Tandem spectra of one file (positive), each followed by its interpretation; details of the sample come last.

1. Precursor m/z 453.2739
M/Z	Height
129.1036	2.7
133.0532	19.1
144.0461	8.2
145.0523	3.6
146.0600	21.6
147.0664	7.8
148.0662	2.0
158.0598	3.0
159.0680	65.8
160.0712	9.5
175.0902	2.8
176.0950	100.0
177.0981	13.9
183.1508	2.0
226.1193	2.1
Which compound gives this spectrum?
Ranked ion formulas (unconfirmed): C27H37N2O4+ (92% of fragment height). Retention 280 s.

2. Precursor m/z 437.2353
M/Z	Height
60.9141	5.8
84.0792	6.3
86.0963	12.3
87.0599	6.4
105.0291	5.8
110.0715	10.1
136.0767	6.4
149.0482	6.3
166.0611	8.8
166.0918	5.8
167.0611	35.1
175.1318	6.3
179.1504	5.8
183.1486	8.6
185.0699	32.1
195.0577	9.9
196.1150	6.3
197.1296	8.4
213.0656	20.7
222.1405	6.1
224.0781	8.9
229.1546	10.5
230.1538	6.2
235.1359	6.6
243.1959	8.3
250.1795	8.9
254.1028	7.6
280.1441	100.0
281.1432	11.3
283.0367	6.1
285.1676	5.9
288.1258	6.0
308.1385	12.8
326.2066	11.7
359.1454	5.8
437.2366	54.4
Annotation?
Fragments with one fitting formula: 86.0963 C5H12N+, 84.0792 C5H10N+. Retention 308 s.

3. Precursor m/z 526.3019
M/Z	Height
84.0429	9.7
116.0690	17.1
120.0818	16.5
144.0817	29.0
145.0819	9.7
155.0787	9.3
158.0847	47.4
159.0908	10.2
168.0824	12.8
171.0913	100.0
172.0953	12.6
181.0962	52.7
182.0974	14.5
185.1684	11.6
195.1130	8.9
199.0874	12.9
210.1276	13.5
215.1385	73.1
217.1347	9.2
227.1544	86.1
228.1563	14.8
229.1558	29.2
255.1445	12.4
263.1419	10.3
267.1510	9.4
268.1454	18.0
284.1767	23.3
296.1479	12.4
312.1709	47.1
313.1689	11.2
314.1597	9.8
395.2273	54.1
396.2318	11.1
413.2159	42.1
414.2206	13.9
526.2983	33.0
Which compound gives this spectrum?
Fragments with one fitting formula: 116.0690 C5H10NO2+. Retention 251 s.

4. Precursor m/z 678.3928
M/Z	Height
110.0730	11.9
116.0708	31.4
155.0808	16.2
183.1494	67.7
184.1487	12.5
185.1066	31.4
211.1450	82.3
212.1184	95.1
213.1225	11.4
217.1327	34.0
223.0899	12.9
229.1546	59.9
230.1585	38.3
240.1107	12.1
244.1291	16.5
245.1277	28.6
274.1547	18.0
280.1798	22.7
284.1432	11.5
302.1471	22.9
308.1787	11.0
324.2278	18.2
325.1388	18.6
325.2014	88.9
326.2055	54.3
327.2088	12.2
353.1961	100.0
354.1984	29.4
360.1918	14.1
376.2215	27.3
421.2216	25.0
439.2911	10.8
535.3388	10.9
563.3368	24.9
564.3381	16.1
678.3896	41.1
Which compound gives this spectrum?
Fragments with one fitting formula: 116.0708 C5H10NO2+. Retention 258 s.

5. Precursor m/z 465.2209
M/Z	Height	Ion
76.1031	6.2
90.9775	6.3
95.0589	6.2
109.1028	5.9	C8H13+
111.1203	9.7
120.0827	6.1
121.0907	7.5
159.0738	6.0
171.0780	6.1
172.0975	8.9
176.9937	18.8
195.0025	96.8	C3H9NaO6P+
196.0075	7.7
226.1042	5.9
236.9651	6.5
250.0572	6.8
264.8776	6.4
269.0345	8.0
271.2264	100.0	C16H31O3+
272.2296	13.3
278.0856	8.1
287.1245	6.0	C10H24O7P+
297.6747	7.7
311.2105	6.5
315.0273	6.3
320.0074	6.2
373.1719	12.9	C16H31NaO6P+ loss of C3H8O3
374.1769	7.6
378.4519	6.3
391.1808	12.8
392.1956	8.6
402.8790	6.6
430.1123	6.9
447.2097	10.6	C19H37NaO8P+ loss of H2O
449.1459	5.9
465.2211	30.5	C19H39NaO9P+ (precursor)
What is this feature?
Tentatively the lipid LPG 13:0 (C19H39O9P, [M+Na]+). Retention 347 s.

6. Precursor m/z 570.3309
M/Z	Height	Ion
110.0718	13.6	C5H8N3+
116.0708	21.2	C5H10NO2+
120.0791	8.6	C8H10N+
129.1062	10.1
136.0734	9.4
155.1187	10.4	C8H15N2O+
155.1593	18.8
157.0582	9.3
169.1127	10.0
183.1505	55.7	C10H19N2O+
197.1068	8.6	C13H13N2+
199.1460	11.4
211.1442	36.9	C11H19N2O2+
213.0627	12.2	C7H9N4O4+
213.1216	8.8
215.0876	9.3	C17H11+
226.1172	9.0
229.1259	8.6
229.1577	23.7	C16H21O+
244.1302	9.9	C10H18N3O4+
245.1176	16.3	C15H17O3+
245.1701	9.8
255.1185	12.8	C20H15+
256.1261	10.1	C6H18N5O6+
263.1403	63.3
264.1452	9.2
275.1448	9.1	C20H19O+
297.1217	9.5
308.1939	12.7
349.3608	8.6
356.1969	8.7
360.1960	100.0
361.1991	18.7
425.1609	10.7
567.2705	10.4
570.3255	12.3	C30H44N5O6+ (precursor)
What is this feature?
C30H44N5O6+; most likely C30H43N5O6 as [M+H]+. No structure assigned. This scan alone may not settle the call. Retention 256 s.
Chance of each structure for C30H43N5O6 [M+H]+: CC(C)CC(N)C(=O)N1CCCC1C(=O)N1CCCC1C(=O)N1CCCC1C(=O)NC(Cc1ccccc1)C(=O)O 0.17; CCC(C)C(NC(=O)C1CCCN1)C(=O)N1CCCC1C(=O)N1CCCC1C(=O)NC(Cc1ccccc1)C(=O)O (in silico) 0.03; other 0.80

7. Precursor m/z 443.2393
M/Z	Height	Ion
97.0991	3.3
98.9844	8.1	H4O4P+
109.1007	4.6	C8H13+
123.1159	3.2
129.1031	2.2
137.1331	2.6
155.0096	14.2	C3H8O5P+
172.0980	2.9
173.0219	7.1
179.1769	2.4
215.1992	4.1	C13H27O2+
238.0128	2.3
247.0558	3.6
271.2261	100.0	C16H31O3+
272.2303	23.8
273.2315	2.7
407.2145	2.9
Annotation?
Likely the lipid LPG 13:0 (C19H39O9P, [M+H]+). Retention 346 s.

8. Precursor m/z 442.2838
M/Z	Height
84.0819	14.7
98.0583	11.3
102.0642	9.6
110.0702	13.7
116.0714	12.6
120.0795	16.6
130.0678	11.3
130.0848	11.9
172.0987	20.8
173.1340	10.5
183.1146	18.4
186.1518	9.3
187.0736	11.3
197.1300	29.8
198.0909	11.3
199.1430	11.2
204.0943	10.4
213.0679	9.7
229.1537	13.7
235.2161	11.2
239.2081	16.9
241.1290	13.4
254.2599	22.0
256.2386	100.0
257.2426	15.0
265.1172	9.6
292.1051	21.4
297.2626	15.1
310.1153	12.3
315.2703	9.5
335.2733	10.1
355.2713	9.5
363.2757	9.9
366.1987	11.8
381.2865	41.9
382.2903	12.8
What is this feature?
Neutral losses: C8H13NO5 to 239.2081. Fragments with one fitting formula: 116.0714 C5H10NO2+, 84.0819 C5H10N+. Retention 278 s.

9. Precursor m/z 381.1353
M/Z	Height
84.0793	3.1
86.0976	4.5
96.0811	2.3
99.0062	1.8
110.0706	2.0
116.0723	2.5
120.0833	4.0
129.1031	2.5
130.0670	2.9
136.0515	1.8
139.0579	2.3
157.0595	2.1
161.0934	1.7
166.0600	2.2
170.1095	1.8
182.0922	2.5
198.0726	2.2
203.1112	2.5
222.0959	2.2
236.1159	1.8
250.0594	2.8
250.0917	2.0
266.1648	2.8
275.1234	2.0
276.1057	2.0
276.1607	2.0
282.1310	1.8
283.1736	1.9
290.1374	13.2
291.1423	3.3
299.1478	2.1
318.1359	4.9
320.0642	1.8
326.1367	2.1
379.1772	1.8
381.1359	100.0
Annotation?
Fragments with one fitting formula: 116.0723 C5H10NO2+, 86.0976 C5H12N+, 84.0793 C5H10N+. Often a marker: 86.0976 (leucine or isoleucine immonium), 84.0793 (lysine or pipecolate immonium); isomers are possible. Retention 253 s.

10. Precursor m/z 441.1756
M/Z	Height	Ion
84.0866	7.5
105.0614	6.8
120.0809	14.3	C8H10N+
125.0733	6.2
130.1026	6.6
147.0769	10.0	C5H11N2O3+
157.0770	6.4	C10H9N2+
161.0934	6.2	C6H13N2O3+
167.0599	12.4	C11H7N2+
172.0961	10.4	C8H14NO3+
181.0819	8.4	C5H13N2O5+
185.0704	18.6	C11H9N2O+
194.0651	7.7	C6H12NO6+
195.0555	23.0	C12H7N2O+
200.0793	6.3
212.0871	8.5	C5H14N3O6+
213.0650	21.7	C12H9N2O2+
235.1700	15.5
241.1369	9.3
243.1432	7.8	C10H19N4O3+
252.0761	7.9	C14H10N3O2+
259.0256	6.4	C13H7O6+
266.1274	100.0	C16H16N3O+
267.1323	18.5
277.1783	13.4
278.1766	6.6
280.1434	46.1	C17H18N3O+
281.1453	29.6
294.1174	7.7
296.1053	7.6
326.9467	8.5
365.1068	6.4
390.1969	8.8
416.2911	6.4
438.2392	7.6
439.2376	9.8
Identity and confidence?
C22H25N4O6+; most likely C22H24N4O6 as [M+H]+. No structure assigned. This scan alone may not settle the call. Retention 307 s.

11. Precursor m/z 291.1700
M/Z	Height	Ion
46.0172	7.4
86.0968	8.0	C5H12N+
91.0534	7.0	C7H7+
95.0492	7.3	C6H7O+
103.0520	8.4	C3H7N2O2+
105.0703	18.8	C8H9+
108.0572	8.3
109.0700	7.3
110.0713	20.3
111.9831	9.4
118.9846	7.7
119.0345	7.2
126.1069	7.3
130.0657	15.8	C9H8N+
132.0801	100.0	C9H10N+
135.0883	9.4
140.0042	6.8
144.0809	10.2	C10H10N+
145.0637	11.6	C10H9O+
145.0971	10.4	C6H13N2O2+
155.0828	10.3	C7H11N2O2+
156.0753	9.9
161.0963	24.7	C11H13O+
175.0880	7.7	C10H11N2O+
175.1098	7.3	C7H15N2O3+
178.0865	80.2	C10H12NO2+
179.0896	14.9
189.0350	10.7
197.0346	7.5
201.0025	7.2
209.1175	6.9	C12H17O3+ loss of C4H6N2
211.0219	7.8
227.0637	11.9
233.1482	11.2
260.1015	7.1
275.0805	13.5
Annotation?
C16H23N2O3+; most likely C16H22N2O3 as [M+H]+. No structure assigned. This scan alone may not settle the call. Retention 253 s.

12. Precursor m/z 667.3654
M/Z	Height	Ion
115.0855	26.9
136.0745	24.4
153.1308	17.8
155.0827	20.2	C7H11N2O2+
167.0828	23.9	C8H11N2O2+
183.1503	25.8	C10H19N2O+
201.1246	32.0	C9H17N2O3+
211.1455	47.6	C11H19N2O2+
213.0856	93.5
229.1171	27.1
229.1534	48.1	C11H21N2O3+
230.1156	33.7
230.1558	22.2
244.1307	35.4
263.1382	24.6
280.1685	26.9
298.1715	33.0	C9H24N5O6+
326.1706	64.8
326.2030	32.0	C11H28N5O6+
327.2129	20.9
341.1436	20.5
350.1295	20.2
360.1910	28.0
409.2066	25.6
437.2014	29.8
455.2144	100.0
473.2729	21.7
490.2167	18.0
495.1595	17.5
525.2073	20.2
540.3039	40.9
568.2988	78.1	C26H42N5O9+ loss of C5H9NO
569.2988	17.8
639.3678	22.1	C30H51N6O9+ loss of CO
640.3674	26.6
667.3621	62.8	C31H51N6O10+ (precursor)
Identity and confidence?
Best ion formula, uncertain: C31H51N6O10+. This scan alone may not settle the call. Retention 266 s.

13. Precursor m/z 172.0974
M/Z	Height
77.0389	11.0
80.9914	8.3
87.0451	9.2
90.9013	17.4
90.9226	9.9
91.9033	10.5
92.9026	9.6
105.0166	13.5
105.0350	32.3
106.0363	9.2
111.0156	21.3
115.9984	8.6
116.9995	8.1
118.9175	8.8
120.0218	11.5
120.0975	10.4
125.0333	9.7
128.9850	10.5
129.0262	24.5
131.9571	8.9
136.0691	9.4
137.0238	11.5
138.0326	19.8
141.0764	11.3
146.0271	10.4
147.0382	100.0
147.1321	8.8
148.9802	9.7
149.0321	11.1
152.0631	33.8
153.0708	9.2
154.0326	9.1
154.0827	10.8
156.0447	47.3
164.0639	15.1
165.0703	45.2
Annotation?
Best ion formula, uncertain: C8H14NO3+. Much of the strong signal is not assigned to this ion. Retention 350 s.

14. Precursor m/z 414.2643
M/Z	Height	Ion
78.0490	10.3
95.0629	10.0
109.0985	16.8
112.8875	11.3
133.0600	14.6
133.1036	10.2
157.1095	12.0
187.0749	13.0	C12H11O2+
211.0748	14.5	C14H11O2+
212.0745	9.9
215.1105	12.2
225.0900	18.9	C15H13O2+
226.0954	13.5
227.1068	13.5	C15H15O2+
239.1052	84.1	C16H15O2+
240.1106	15.8
241.1404	15.9
243.1028	100.0	C15H15O3+
256.1342	18.6	C16H18NO2+
257.0765	15.0
267.1018	22.6
271.1780	14.2
276.1684	9.9
285.1090	49.4	C17H17O4+
286.1209	13.3
295.1678	34.1	C20H23O2+
297.1573	10.3
299.1624	43.3	C19H23O3+
303.1599	11.9	C18H23O4+
312.1957	42.3	C20H26NO2+
331.2141	10.7
336.1620	11.5
341.1787	33.4	C21H25O4+ loss of C4H11N
345.1908	10.0
345.2206	10.7
352.0573	11.7
What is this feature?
C25H36NO4+; most likely C25H35NO4 as [M+H]+. No structure assigned. This scan alone may not settle the call. Retention 324 s.

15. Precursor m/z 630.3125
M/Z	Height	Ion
98.0611	15.1	C5H8NO+
116.0702	41.1	C5H10NO2+
120.0791	18.0	C8H10N+
136.0737	12.1
155.0811	14.8	C7H11N2O2+
159.0957	17.5
169.1369	13.8
171.0755	11.2	C7H11N2O3+
183.1527	14.9
211.1446	13.1	C11H19N2O2+
215.1381	15.6	C10H19N2O3+
227.1126	25.0
229.0634	12.7
229.1529	100.0	C11H21N2O3+
244.1284	15.8	C10H18N3O4+
245.1159	18.2
255.1071	57.3
263.1396	16.2	C14H19N2O3+
268.0932	14.1	C11H14N3O5+
283.1078	39.8	C16H15N2O3+
304.1585	12.9
306.1921	11.1
312.1302	11.0
326.2051	11.1
374.1632	14.3
380.1576	13.8
397.1421	12.4	C21H21N2O6+
414.2001	16.7
421.1109	12.6
514.2120	19.8
515.2249	23.3
527.2843	15.6	C28H39N4O6+
528.2844	21.5	C27H38N5O6+
601.2990	11.6
627.3003	37.9
628.3038	32.1
Best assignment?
C31H44N5O9+; most likely C31H43N5O9 as [M+H]+. No structure assigned. This scan alone may not settle the call. Retention 254 s.

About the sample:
Source given for the study: environmental samples
MS platform: maXis
Preparation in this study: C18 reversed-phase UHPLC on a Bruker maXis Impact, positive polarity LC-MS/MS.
Material: bacterial isolate
Setting: cave
Study: Cave Bacteria Metabolic Profiling
Tags: Cave Bacteria
